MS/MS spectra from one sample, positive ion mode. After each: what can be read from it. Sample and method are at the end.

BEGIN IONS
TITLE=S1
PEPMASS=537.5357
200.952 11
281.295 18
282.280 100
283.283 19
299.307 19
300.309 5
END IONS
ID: Ion formula C34H69N2O2+; adduct and structure open. This scan alone may not settle the call. RT 11.5 min.

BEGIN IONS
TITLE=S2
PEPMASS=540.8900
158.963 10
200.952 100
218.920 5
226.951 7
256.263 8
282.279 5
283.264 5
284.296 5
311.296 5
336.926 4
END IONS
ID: Reads as inorganic or metal-containing ion. RT 11.2 min.

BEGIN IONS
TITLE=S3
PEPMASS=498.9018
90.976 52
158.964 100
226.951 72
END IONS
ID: Likely salt cluster ion: C7H3O10F6Na6+. RT 11.4 min.

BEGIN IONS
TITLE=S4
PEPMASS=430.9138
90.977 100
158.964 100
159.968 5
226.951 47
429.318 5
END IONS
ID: Likely salt cluster ion: C6H6O12Na7+. RT 11.4 min.

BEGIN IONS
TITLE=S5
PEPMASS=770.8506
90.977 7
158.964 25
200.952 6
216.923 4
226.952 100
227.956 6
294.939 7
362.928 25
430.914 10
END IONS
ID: Likely salt cluster ion: C11H7O18F6Na10+. This scan alone may not settle the call. RT 10.8 min.

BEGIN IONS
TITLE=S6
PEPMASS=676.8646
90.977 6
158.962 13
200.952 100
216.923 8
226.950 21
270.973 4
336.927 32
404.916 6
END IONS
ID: Reads as inorganic or metal-containing ion. RT 11.4 min.

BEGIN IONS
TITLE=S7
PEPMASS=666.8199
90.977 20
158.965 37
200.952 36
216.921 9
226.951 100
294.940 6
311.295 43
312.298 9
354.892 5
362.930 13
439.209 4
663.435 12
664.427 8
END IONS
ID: Reads as inorganic or metal-containing ion. RT 11.5 min.

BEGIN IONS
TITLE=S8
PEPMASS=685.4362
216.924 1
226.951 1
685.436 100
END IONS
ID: Ion formula C42H63NaO4P+; adduct and structure open. Another ion of the same compound would help confirm this. RT 11.0 min.

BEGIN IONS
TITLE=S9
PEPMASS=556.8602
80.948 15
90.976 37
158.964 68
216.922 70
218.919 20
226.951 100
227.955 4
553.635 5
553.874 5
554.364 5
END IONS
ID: Reads as inorganic or metal-containing ion. RT 11.1 min.

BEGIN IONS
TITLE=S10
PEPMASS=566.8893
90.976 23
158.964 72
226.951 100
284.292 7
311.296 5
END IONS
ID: Reads as inorganic or metal-containing ion. RT 11.3 min.

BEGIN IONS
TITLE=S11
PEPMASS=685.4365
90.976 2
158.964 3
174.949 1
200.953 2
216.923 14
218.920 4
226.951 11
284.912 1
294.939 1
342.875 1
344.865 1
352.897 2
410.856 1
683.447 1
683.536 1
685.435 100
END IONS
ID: Ion formula C42H63NaO4P+; adduct and structure open. Another ion of the same compound would help confirm this. RT 11.0 min.

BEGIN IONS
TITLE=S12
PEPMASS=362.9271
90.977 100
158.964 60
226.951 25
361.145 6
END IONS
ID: Reads as inorganic or metal-containing ion. RT 11.1 min.

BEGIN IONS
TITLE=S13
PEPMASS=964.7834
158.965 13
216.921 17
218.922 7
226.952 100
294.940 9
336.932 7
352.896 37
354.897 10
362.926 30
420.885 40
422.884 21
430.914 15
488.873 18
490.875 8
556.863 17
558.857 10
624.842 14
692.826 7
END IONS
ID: Likely salt cluster ion: C13H13O26ClNa15+. RT 11.3 min.

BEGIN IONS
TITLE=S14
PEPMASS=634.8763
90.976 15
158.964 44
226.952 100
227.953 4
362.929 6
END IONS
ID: Reads as inorganic or metal-containing ion. RT 11.0 min.

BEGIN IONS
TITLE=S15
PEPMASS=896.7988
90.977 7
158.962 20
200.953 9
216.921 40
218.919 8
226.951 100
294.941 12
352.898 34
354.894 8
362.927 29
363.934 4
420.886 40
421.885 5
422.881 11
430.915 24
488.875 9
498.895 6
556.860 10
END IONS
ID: Likely salt cluster ion: C12H12O24ClNa14+. RT 11.3 min.

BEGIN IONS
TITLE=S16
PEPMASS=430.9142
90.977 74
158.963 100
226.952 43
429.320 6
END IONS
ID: Likely salt cluster ion: C6H6O12Na7+. RT 10.8 min.

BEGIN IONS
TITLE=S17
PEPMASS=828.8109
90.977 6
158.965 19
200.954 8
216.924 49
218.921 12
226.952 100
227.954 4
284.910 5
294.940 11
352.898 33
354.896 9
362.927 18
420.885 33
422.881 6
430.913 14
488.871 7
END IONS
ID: Likely salt cluster ion: C11H11O22ClNa13+. RT 11.1 min.

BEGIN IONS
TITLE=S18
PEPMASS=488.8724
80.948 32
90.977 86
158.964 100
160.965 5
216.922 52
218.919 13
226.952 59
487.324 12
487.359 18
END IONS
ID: Reads as inorganic or metal-containing ion. RT 11.3 min.

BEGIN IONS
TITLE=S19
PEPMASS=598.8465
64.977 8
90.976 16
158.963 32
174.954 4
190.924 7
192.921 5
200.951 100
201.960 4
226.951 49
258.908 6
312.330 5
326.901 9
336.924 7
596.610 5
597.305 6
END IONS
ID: Reads as inorganic or metal-containing ion. RT 10.8 min.

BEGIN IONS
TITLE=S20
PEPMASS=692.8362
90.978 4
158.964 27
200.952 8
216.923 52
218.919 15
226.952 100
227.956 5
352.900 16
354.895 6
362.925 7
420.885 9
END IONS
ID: Reads as inorganic or metal-containing ion. RT 11.0 min.

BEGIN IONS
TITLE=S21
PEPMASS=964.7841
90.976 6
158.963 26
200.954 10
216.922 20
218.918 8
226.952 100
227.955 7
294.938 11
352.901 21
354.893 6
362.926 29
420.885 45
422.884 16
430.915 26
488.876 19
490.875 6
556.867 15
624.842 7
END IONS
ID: Likely salt cluster ion: C13H13O26ClNa15+. RT 10.9 min.

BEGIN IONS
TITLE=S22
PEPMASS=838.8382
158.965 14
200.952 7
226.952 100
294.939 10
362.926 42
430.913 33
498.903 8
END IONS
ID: Likely salt cluster ion: C12H8O20F6Na11+. RT 11.1 min.

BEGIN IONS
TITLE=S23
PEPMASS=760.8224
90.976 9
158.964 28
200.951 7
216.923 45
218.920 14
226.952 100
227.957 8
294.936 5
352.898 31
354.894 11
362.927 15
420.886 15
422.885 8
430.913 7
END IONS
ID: Likely salt cluster ion: C10H10O20ClNa12+. This scan alone may not settle the call. RT 10.9 min.

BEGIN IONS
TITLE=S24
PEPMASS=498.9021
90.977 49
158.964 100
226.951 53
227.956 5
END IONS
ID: Likely salt cluster ion: C7H3O10F6Na6+. RT 10.9 min.

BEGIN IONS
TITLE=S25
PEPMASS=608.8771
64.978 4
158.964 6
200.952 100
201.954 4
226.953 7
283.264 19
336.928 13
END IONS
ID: Reads as inorganic or metal-containing ion. RT 11.2 min.

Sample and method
Source given for the study: Marine Sediment
MS platform: impact
Study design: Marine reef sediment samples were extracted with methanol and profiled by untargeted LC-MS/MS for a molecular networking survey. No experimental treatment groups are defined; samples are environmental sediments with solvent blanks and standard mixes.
Sample: method: C18 RP-UHPLC, positive mode, Bruker maXis Impact; extract: 50% methanol; material: marine reef sediment
Title: SEED Sediment Samples Dec 2018
Repository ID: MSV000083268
